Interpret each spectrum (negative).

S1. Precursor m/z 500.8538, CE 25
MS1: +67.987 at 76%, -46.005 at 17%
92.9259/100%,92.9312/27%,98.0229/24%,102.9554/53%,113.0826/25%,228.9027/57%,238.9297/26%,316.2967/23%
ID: Reads as inorganic or metal-containing ion. Observed at 794 s.

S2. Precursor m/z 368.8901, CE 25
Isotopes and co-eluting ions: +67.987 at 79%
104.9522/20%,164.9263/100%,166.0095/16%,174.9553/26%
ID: Reads as inorganic or metal-containing ion. Observed at 794 s.

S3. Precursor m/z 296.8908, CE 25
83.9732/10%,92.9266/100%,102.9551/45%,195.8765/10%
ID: Reads as inorganic or metal-containing ion. The spectrum may be mixed. Observed at 796 s.

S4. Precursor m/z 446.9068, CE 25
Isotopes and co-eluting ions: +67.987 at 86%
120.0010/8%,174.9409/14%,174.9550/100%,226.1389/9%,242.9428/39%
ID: Reads as inorganic or metal-containing ion. Observed at 815 s.

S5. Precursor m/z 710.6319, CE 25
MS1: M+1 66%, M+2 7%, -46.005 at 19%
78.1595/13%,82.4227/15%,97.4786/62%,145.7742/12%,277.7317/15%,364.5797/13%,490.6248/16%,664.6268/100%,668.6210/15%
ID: Ion formula probably C43H84NO6-. This scan alone may not settle the call. Observed at 815 s.

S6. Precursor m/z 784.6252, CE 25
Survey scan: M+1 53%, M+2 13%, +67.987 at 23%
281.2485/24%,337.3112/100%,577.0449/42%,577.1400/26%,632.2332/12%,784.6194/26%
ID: C45H87NO7P-; most likely C45H88NO7P as [M-H]-. No structure assigned. Likely class: Glycerophospholipids. This scan alone may not settle the call. Observed at 817 s.
Annotated peaks: m/z 281.2485 C18H33O2-; m/z 337.3112 C22H41O2-; m/z 784.6194 C45H87NO7P- (precursor)

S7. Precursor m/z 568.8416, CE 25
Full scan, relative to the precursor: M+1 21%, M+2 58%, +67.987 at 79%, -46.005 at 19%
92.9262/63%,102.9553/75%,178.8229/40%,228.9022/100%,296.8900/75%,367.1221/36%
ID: Reads as inorganic or metal-containing ion. Observed at 820 s.

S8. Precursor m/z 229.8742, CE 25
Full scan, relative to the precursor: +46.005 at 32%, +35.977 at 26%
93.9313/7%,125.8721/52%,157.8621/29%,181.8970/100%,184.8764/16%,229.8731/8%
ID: Reads as inorganic or metal-containing ion. Observed at 825 s.

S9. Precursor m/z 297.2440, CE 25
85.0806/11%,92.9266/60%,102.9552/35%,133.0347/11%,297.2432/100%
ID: Ion formula probably C18H33O3-. The spectrum may be mixed. Observed at 827 s.

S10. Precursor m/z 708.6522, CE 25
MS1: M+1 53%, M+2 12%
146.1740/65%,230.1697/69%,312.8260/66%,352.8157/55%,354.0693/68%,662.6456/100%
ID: Ion formula probably C44H86NO5-. Observed at 830 s.

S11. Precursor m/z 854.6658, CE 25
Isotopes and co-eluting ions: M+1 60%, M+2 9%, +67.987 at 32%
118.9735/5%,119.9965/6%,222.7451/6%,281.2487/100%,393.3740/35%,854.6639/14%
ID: Ion formula probably C49H93NO8P-. This scan alone may not settle the call. Observed at 838 s.
Annotated peaks: m/z 281.2487 C18H33O2-; m/z 393.3740 C26H49O2-; m/z 854.6639 C49H93NO8P- (precursor)

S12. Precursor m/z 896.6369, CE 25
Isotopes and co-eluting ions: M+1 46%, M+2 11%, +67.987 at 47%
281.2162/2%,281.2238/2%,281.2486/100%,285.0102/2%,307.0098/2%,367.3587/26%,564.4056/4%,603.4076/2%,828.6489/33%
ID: Likely the lipid PE 42:1 (C47H92NO8P, [M-H+HCOONa]-). This ion alone may not settle the call. Observed at 843 s.
Annotated peaks: m/z 281.2486 C18H33O2-; m/z 367.3587 C24H47O2-; m/z 828.6489 C47H91NO8P- (CHNaO2 lost)

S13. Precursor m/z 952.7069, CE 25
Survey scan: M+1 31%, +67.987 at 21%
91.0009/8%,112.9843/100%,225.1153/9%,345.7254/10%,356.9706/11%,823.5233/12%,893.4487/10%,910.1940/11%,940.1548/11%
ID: The ion is C52H99NNaO12-. This ion alone may not settle the call. Observed at 843 s.

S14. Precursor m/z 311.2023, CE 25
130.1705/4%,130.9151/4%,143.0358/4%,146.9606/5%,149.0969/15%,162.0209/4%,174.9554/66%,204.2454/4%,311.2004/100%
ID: Ion formula probably C21H27O2-. The spectrum may be mixed. Observed at 851 s.

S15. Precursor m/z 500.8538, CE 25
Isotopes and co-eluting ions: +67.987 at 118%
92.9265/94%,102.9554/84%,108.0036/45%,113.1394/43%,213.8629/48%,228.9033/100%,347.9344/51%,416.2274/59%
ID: Reads as inorganic or metal-containing ion. Observed at 856 s.

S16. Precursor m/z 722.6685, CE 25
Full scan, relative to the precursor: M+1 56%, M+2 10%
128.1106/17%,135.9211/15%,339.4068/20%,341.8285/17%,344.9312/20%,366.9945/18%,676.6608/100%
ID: Ion formula probably C45H88NO5-. This scan alone may not settle the call. Much of the strong signal is not assigned to this ion. Observed at 858 s.

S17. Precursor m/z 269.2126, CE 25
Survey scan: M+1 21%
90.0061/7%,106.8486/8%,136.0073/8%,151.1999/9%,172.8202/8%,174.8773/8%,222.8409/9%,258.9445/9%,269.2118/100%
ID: Ion formula probably C16H29O3-. This scan alone may not settle the call. Observed at 863 s.

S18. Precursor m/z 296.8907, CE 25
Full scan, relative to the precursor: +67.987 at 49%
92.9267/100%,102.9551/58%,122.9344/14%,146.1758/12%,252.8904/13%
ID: Reads as inorganic or metal-containing ion. Observed at 863 s.

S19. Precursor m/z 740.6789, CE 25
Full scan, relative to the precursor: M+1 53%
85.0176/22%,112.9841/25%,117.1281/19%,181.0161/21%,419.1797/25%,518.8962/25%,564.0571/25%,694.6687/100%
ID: The ion is C45H90NO6-. This scan alone may not settle the call. Observed at 868 s.

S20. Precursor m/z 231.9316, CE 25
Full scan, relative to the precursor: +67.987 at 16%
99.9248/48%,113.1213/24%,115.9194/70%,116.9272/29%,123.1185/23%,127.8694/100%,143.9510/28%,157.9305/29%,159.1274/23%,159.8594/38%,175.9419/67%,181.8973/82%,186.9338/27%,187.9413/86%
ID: Reads as inorganic or metal-containing ion. Observed at 869 s.

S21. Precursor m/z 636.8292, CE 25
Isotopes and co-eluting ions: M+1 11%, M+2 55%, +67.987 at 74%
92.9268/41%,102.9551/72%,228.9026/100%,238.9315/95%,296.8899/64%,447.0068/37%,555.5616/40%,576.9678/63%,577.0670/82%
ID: Reads as inorganic or metal-containing ion. Observed at 869 s.

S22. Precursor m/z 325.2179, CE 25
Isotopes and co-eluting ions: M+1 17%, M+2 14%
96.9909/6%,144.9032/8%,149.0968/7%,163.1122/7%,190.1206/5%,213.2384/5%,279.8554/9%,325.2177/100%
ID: The ion is C22H29O2-. This scan alone may not settle the call. Observed at 877 s.

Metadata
Organism or sample type: Homo sapiens
MS platform: Thermo Q Exactive Orbitrap
Run details: blank injection
Run details: strain: RCC4; genotype: control shRNA (shNC); material: renal cancer cells; method: negative ion mode; extract: methanol-chloroform lipid extraction; medium: DMEM with 10% fetal bovine serum
Study: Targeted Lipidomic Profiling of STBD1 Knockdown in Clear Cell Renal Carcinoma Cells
